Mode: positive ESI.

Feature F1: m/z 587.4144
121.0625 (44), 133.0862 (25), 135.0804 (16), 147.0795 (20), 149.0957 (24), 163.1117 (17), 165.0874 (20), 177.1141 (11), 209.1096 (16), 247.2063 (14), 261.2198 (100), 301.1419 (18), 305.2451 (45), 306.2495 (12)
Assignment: Ion formula probably C32H59O9+. Another ion of the same compound would help confirm this. tR 408 s.
Peak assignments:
  305.2451 C20H33O2+
  301.1419 C18H21O4+
  261.2198 C18H29O+
  247.2063 C17H27O+
  163.1117 C11H15O+
  149.0957 C10H13O+
  147.0795 C10H11O+
  135.0804 C9H11O+

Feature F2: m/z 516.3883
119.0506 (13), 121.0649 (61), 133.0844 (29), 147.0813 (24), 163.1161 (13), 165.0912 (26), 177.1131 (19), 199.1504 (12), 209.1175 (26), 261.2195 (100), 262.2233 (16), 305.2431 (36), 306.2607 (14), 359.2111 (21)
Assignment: Ion formula probably C28H54NO7+. tR 410 s.
Peak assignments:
  306.2607 C16H36NO4+
  261.2195 C18H29O+
  209.1175 C12H17O3+
  165.0912 C10H13O2+
  121.0649 C8H9O+

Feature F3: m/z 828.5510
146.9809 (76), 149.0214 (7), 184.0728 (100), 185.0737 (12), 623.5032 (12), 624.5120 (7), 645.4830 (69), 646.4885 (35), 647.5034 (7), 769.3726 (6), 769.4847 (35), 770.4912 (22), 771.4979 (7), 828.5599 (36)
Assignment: Ion formula probably C46H80NNaO8P+. Class: Glycerophospholipids. tR 456 s.
Peak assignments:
  647.5034 C43H67O4+
  149.0214 C6H6NaO3+
  146.9809 C2H5NaO4P+

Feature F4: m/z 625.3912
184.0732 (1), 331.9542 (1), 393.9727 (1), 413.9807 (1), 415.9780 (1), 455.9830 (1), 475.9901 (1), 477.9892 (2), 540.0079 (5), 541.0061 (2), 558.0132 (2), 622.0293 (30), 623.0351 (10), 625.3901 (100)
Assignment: Ion formula probably C34H57O10+. This spectrum alone may not be enough to confirm it. tR 376 s.

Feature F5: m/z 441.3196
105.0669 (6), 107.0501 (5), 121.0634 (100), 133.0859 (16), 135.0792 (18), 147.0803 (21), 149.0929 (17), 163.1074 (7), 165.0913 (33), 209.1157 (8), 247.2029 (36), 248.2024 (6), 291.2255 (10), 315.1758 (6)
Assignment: Tentatively CCCCCCCCCc1ccc(OCCOCCOCCOCCOCCO)cc1 or a related isomer (C25H44O6, [M+H]+). Class: Phenol ethers. tR 399 s.
Chance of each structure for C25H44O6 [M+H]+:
  CCCCCCCCCc1ccc(OCCOCCOCCOCCOCCO)cc1 (0.21)
  CCCCCCC(C)(C)c1ccc(OCCOCCOCCOCCOCCO)cc1 (0.09)
  CCC(C)CCC(CC)c1ccc(OCCOCCOCCOCCOCCO)cc1 (0.04)
  not listed (0.66)
Peak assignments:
  209.1157 C12H17O3+
  165.0913 C10H13O2+
  147.0803 C10H11O+
  135.0792 C9H11O+
  121.0634 C8H9O+

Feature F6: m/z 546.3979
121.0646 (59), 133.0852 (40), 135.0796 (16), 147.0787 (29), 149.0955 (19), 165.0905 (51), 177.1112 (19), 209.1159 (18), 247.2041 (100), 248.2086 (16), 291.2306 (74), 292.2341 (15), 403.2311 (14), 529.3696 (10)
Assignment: Tentatively CCCCCCCCCc1ccc(OCCOCCOCCOCCOCCOCCOCCO)cc1 (C29H52O8, [M+NH4]+). tR 397 s.
Chance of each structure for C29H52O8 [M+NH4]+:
  CCCCCCCCCc1ccc(OCCOCCOCCOCCOCCOCCOCCO)cc1 (0.51)
  CCCCCCCCCc1ccccc1OCCOCCOCCOCCOCCOCCOCCO (0.05)
  not listed (0.44)
Peak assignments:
  529.3696 C29H53O8+
  403.2311 C20H35O8+
  291.2306 C19H31O2+
  247.2041 C17H27O+
  209.1159 C12H17O3+
  165.0905 C10H13O2+
  149.0955 C10H13O+
  135.0796 C9H11O+
  121.0646 C8H9O+

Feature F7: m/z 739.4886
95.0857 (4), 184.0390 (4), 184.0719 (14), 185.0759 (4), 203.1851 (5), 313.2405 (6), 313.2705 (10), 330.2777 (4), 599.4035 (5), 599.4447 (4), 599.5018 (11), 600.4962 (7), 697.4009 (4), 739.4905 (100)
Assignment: By mass alone: 95.0857 C7H11+. No formula scored well. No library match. tR 439 s.

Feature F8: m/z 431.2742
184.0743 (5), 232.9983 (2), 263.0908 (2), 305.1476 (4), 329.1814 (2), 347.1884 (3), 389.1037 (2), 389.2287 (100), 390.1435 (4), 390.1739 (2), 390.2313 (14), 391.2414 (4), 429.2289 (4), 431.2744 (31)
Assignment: Neutral losses: C3H6 to 389.2287. Formula candidates: C21H39N2O7+ (score 0.09, explains 51%). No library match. tR 452 s.

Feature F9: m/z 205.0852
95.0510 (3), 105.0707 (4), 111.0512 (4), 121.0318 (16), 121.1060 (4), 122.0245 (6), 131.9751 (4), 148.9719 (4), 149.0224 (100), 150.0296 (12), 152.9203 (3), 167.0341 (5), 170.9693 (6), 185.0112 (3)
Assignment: Likely formula C12H12O3 ([M+H]+, ion C12H13O3+). tR 385 s.
Peak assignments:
  150.0296 C8H6O3+•
  149.0224 C8H5O3+

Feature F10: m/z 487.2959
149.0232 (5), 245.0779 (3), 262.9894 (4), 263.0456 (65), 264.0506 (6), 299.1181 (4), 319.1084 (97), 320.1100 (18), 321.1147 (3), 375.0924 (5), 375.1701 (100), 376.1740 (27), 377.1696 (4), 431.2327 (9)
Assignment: Tentatively CC(C)(C)c1cc2c(c(C(C)(C)C)c1)OP(=O)(O)Oc1c(cc(C(C)(C)C)cc1C(C)(C)C)C2 (C29H43O4P, [M+H]+). tR 426 s.
Chance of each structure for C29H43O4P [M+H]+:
  CC(C)(C)c1cc2c(c(C(C)(C)C)c1)OP(=O)(O)Oc1c(cc(C(C)(C)C)cc1C(C)(C)C)C2 (0.56)
  not listed (0.44)
Peak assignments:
  431.2327 C25H36O4P+
  375.1701 C21H28O4P+
  319.1084 C17H20O4P+
  263.0456 C13H12O4P+

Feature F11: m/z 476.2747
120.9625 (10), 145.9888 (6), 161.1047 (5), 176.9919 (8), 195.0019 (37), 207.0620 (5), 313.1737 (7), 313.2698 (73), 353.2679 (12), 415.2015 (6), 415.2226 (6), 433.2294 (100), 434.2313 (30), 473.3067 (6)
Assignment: Tentatively the lipid LPE 16:0 (C21H44NO7P, [M+Na]+). tR 353 s.
Peak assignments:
  433.2294 C19H39NaO7P+
  415.2226 C19H37NaO6P+
  195.0019 C3H9NaO6P+
  176.9919 C3H7NaO5P+

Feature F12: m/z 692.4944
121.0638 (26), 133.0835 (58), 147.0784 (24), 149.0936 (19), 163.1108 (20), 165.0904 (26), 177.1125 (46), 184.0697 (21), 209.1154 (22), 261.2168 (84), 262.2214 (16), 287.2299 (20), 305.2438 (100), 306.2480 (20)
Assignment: Ion formula probably C36H70NO11+. A better scan would help confirm this. Some main peaks are unassigned, so the spectrum may be mixed. tR 407 s.

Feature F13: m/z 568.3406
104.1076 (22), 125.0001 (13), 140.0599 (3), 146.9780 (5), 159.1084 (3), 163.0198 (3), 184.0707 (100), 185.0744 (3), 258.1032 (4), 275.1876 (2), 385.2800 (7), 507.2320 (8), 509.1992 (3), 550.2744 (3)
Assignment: Composition C30H51NO7P+; not identified further. A better scan would help confirm this. tR 350 s.

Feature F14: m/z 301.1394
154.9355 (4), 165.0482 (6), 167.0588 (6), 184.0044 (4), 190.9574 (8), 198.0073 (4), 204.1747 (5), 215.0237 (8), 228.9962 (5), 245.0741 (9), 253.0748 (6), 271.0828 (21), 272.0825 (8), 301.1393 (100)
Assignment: Ion formula probably C16H22NaO4+. tR 383 s.

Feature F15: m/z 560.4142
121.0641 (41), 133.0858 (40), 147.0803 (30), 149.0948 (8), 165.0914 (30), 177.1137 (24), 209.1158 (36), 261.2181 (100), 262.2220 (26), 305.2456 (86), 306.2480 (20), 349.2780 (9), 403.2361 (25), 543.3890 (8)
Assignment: Composition C30H58NO8+; not identified further. tR 407 s.
Peak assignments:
  543.3890 C30H55O8+
  305.2456 C20H33O2+
  209.1158 C12H17O3+
  165.0914 C10H13O2+
  149.0948 C10H13O+
  147.0803 C10H11O+
  121.0641 C8H9O+

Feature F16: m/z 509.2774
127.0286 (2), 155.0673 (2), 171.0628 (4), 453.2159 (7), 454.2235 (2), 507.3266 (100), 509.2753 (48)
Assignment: Ion formula probably C29H43NaO4P+. Another ion of the same compound would help confirm this. Some main peaks are unassigned, so the spectrum may be mixed. tR 426 s.

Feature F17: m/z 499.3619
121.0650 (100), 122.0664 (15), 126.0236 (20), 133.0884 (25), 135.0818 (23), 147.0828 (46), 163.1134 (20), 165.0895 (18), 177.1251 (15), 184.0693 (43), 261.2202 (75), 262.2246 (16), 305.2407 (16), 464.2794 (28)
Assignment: By mass alone: 121.0650 C8H9O+. No formula scored well. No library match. tR 410 s.

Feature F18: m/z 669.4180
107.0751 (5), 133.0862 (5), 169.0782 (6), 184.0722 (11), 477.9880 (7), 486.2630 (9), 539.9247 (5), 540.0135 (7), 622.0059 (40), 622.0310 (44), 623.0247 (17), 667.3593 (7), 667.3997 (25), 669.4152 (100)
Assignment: Ion formula probably C34H62NaO11+. Another ion of the same compound would help confirm this. tR 371 s.

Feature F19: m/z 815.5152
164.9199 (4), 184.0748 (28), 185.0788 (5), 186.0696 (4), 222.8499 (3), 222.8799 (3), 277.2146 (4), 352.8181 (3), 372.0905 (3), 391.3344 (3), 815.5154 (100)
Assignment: Tentatively the lipid PS 36:5;O (C42H72NO11P, [M+NH4]+). tR 366 s.
Peak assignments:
  815.5154 precursor
  277.2146 C18H29O2+
  184.0748 C12H10NO+

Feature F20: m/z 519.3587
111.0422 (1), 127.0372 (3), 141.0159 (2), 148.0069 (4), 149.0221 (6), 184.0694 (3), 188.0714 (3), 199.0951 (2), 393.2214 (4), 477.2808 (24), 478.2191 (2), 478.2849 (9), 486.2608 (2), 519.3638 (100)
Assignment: Ion formula probably C30H51N2O3S+. This spectrum alone may not be enough to confirm it. tR 449 s.

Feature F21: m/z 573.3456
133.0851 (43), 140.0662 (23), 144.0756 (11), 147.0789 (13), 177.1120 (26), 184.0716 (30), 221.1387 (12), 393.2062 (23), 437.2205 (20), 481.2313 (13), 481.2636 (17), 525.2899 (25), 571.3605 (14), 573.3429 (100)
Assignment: By mass alone: 144.0756 C5H10N3O2+. No formula scored well. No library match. tR 363 s.

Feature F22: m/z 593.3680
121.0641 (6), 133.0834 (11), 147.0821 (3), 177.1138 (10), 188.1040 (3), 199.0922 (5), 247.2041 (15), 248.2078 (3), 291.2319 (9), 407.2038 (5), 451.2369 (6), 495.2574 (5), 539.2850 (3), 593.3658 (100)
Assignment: Ion formula probably C33H53O9+. A better scan would help confirm this. tR 383 s.

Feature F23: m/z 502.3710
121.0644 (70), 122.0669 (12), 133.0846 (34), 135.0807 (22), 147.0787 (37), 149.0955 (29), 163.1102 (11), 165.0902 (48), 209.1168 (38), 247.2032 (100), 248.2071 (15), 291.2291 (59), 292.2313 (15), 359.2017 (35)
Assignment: Tentatively CCCCCCCCCc1ccc(OCCOCCOCCOCCOCCOCCO)cc1 or a related isomer (C27H48O7, [M+NH4]+). Class: Benzene and substituted derivatives. tR 397 s.
Chance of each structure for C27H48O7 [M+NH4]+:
  CCCCCCCCCc1ccc(OCCOCCOCCOCCOCCOCCO)cc1 (0.37)
  CCCCCCC(C)(C)c1ccc(OCCOCCOCCOCCOCCOCCO)cc1 (0.29)
  CCC(C)CCC(CC)c1ccc(OCCOCCOCCOCCOCCOCCO)cc1 (0.04)
  not listed (0.30)
Peak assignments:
  247.2032 C17H27O+
  209.1168 C12H17O3+
  165.0902 C10H13O2+
  163.1102 C11H15O+
  149.0955 C10H13O+
  135.0807 C9H11O+
  121.0644 C8H9O+

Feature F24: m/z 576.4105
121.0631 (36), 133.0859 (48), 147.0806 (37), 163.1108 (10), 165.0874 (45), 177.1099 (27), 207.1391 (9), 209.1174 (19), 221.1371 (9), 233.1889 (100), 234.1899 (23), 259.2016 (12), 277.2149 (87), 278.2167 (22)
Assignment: Tentatively Anapoe-X-114, CC(C)(C)CC(C)(C)c1ccc(OCCOCCOCCOCCOCCOCCOCCOCCO)cc1 (C30H54O9, [M+NH4]+). tR 379 s.
Chance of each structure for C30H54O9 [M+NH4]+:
  Anapoe-X-114, CC(C)(C)CC(C)(C)c1ccc(OCCOCCOCCOCCOCCOCCOCCOCCO)cc1 (0.56)
  not listed (0.44)
Peak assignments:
  277.2149 C18H29O2+
  233.1889 C16H25O+
  221.1371 C10H21O5+
  209.1174 C12H17O3+
  163.1108 C11H15O+
  147.0806 C10H11O+
  133.0859 C6H13O3+

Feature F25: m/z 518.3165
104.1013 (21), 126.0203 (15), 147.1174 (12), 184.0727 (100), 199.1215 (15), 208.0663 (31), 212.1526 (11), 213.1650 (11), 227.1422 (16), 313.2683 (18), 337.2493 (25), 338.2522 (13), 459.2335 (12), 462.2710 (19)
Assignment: Composition C24H50NNaO7P+; not identified further. Class: Glycerophospholipids. A better scan would help confirm this. tR 352 s.
Peak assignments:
  227.1422 C16H19O+
  147.1174 C11H15+

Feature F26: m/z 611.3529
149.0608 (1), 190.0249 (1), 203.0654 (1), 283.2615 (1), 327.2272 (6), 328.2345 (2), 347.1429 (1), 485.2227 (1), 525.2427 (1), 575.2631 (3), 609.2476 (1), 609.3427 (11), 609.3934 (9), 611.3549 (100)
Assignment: Ion formula probably C34H52NaO8+. tR 459 s.

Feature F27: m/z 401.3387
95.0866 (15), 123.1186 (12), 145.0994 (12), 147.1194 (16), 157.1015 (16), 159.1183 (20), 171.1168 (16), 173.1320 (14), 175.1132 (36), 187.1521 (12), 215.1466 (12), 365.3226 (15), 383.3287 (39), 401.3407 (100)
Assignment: Composition C27H45O2+; not identified further. tR 483 s.

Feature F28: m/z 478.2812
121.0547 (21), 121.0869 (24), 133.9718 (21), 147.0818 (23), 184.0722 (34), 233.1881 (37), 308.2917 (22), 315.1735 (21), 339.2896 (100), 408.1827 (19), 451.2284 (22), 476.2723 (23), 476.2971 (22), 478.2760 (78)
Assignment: No formula scored well. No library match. tR 372 s.

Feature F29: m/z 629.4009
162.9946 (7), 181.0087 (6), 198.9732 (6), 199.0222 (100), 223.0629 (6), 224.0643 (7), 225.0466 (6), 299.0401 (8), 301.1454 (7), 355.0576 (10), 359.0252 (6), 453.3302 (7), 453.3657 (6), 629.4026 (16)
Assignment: Ion formula probably C35H58NaO8+. A better scan would help confirm this. tR 491 s.
Peak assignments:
  629.4026 precursor
  453.3657 C29H50NaO2+
  453.3302 C28H46NaO3+
  199.0222 C8H7O6+

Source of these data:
Source given for the study: animalia
MS platform: maXis
Preparation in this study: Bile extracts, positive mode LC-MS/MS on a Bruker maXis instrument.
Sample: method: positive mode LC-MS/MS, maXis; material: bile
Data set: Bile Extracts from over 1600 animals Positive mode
